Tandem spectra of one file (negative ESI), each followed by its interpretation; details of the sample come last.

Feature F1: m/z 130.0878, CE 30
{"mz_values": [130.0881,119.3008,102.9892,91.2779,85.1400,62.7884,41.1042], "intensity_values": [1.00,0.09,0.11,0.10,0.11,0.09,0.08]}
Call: The ion is C6H12NO2-. A better scan would help confirm this. Retention time: 220 s.

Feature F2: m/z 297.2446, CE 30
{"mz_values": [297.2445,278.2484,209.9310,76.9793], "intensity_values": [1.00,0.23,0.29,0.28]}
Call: The ion is C18H33O3-. Retention time: 221 s.

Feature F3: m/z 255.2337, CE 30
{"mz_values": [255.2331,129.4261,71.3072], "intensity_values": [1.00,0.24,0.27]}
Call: Tentative composition C16H31O2-. A better scan would help confirm this. The spectrum may be mixed. Retention time: 221 s.

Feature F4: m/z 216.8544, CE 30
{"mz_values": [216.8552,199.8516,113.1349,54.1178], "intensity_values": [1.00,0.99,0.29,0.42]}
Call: Reads as inorganic or metal-containing ion. A better scan would help confirm this. Retention time: 221 s.

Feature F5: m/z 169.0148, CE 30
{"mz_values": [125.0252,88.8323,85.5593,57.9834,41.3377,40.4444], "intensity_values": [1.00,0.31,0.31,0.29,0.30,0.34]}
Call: The ion is C7H5O5-. A better scan would help confirm this. Some main peaks are unassigned, so the spectrum may be mixed. Retention time: 222 s.

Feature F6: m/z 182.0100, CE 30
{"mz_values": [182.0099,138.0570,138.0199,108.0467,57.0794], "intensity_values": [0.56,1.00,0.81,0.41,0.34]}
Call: C7H4NO5-; most likely C7H5NO5 as [M-H]-. No structure assigned. Some main peaks are unassigned, so the spectrum may be mixed. The spectrum may be mixed. Retention time: 222 s.

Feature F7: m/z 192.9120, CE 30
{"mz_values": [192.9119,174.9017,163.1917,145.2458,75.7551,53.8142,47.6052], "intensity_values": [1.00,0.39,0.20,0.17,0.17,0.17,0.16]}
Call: Reads as inorganic or metal-containing ion. A better scan would help confirm this. Retention time: 222 s.

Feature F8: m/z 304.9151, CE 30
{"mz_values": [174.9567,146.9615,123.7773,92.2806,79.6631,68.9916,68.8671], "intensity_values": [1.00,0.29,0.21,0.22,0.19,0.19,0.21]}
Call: Reads as inorganic or metal-containing ion. A better scan would help confirm this. Retention time: 223 s.

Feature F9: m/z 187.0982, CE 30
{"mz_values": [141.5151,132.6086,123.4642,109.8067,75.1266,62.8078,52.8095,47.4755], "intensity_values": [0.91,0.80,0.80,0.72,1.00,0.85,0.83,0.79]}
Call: The ion is C9H15O4-. A better scan would help confirm this. Some main peaks are unassigned, so the spectrum may be mixed. The spectrum may be mixed. Retention time: 223 s.

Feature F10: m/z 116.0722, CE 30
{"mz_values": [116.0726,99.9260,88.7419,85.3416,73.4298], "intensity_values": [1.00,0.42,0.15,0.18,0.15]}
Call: The ion is C5H10NO2-. A better scan would help confirm this. Retention time: 223 s.

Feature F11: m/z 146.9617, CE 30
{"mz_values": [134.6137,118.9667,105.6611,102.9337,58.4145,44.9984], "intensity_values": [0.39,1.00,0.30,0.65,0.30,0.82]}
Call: Reads as inorganic or metal-containing ion. A better scan would help confirm this. Retention time: 224 s.

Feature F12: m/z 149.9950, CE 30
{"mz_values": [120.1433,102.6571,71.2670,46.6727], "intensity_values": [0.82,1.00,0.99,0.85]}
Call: Tentative composition C5N3O3-. A better scan would help confirm this. Some main peaks are unassigned, so the spectrum may be mixed. Retention time: 224 s.

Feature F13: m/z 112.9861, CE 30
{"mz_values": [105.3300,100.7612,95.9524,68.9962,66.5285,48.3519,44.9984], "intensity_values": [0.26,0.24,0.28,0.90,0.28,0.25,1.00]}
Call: The ion is C2F3O2-. Some main peaks are unassigned, so the spectrum may be mixed. Retention time: 224 s.

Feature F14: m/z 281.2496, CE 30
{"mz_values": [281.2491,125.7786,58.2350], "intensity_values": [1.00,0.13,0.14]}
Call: The ion is C18H33O2-. A better scan would help confirm this. Retention time: 224 s.

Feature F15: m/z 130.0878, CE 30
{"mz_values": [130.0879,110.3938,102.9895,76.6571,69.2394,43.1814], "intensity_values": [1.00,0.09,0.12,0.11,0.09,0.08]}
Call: The ion is C6H12NO2-. A better scan would help confirm this. Retention time: 225 s.

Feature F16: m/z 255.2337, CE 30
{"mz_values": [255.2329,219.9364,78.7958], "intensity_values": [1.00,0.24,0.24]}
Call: Tentative composition C16H31O2-. A better scan would help confirm this. The spectrum may be mixed. Retention time: 226 s.

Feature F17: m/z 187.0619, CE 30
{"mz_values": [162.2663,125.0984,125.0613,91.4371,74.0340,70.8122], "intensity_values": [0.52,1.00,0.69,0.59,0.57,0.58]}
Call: Tentative composition C8H11O5-. Some main peaks are unassigned, so the spectrum may be mixed. The spectrum may be mixed. Retention time: 226 s.

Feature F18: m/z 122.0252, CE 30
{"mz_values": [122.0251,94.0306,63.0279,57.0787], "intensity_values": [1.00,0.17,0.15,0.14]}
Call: C6H4NO2-; most likely C6H5NO2 as [M-H]-. No structure assigned. Retention time: 226 s.

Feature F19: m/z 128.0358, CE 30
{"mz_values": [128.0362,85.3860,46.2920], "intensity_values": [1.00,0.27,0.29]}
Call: The ion is C5H6NO3-. A better scan would help confirm this. Retention time: 226 s.

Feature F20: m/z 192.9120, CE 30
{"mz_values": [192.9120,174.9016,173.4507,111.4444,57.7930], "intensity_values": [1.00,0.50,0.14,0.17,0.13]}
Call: Reads as inorganic or metal-containing ion. A better scan would help confirm this. Retention time: 227 s.

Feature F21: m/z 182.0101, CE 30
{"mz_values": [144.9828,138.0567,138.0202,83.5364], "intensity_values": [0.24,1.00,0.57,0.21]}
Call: C7H4NO5-; most likely C7H5NO5 as [M-H]-. No structure assigned. Some main peaks are unassigned, so the spectrum may be mixed. The spectrum may be mixed. Retention time: 227 s.

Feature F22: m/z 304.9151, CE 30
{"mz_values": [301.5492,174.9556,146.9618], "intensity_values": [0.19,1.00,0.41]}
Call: Reads as inorganic or metal-containing ion. A better scan would help confirm this. Retention time: 227 s.

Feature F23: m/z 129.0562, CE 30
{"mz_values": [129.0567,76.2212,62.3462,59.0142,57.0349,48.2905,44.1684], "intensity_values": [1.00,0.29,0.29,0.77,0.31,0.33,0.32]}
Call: The ion is C6H9O3-. Retention time: 228 s.

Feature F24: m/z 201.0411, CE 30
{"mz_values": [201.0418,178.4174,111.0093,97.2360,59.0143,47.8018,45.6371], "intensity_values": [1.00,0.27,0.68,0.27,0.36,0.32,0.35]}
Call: The ion is C8H9O6-. Retention time: 228 s.

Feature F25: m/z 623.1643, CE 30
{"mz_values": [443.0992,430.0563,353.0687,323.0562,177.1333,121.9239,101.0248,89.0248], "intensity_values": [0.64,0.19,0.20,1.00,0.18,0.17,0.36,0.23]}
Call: Tentatively Isoscoparin 2''-O-glucoside, COc1cc(-c2cc(=O)c3c(O)c(C4OC(CO)C(O)C(O)C4OC4OC(CO)C(O)C(O)C4O)c(O)cc3o2)ccc1O or a related isomer (C28H32O16, [M-H]-). Class: Flavonoids. Retention time: 228 s.
Assigned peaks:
- 443.0992 C22H19O10-
- 430.0563 C20H14O11-•
- 353.0687 C19H13O7-
- 323.0562 C18H11O6-
- 101.0248 C4H5O3-
- 89.0248 C3H5O3-
Structure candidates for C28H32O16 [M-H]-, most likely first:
- Isoscoparin 2''-O-glucoside, COc1cc(-c2cc(=O)c3c(O)c(C4OC(CO)C(O)C(O)C4OC4OC(CO)C(O)C(O)C4O)c(O)cc3o2)ccc1O (52%)
- COc1cc(-c2cc(=O)c3c(O)cc(O)c(C4OC(CO)C(O)C(O)C4OC4OC(CO)C(O)C(O)C4O)c3o2)ccc1O (10%)
- other (38%)

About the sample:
Acquired on: Thermo Orbitrap Exploris 120
Group: thermophile
Method: negative ion mode
Strain: isolate BR2
Material: sterilized milk culture
Treatment: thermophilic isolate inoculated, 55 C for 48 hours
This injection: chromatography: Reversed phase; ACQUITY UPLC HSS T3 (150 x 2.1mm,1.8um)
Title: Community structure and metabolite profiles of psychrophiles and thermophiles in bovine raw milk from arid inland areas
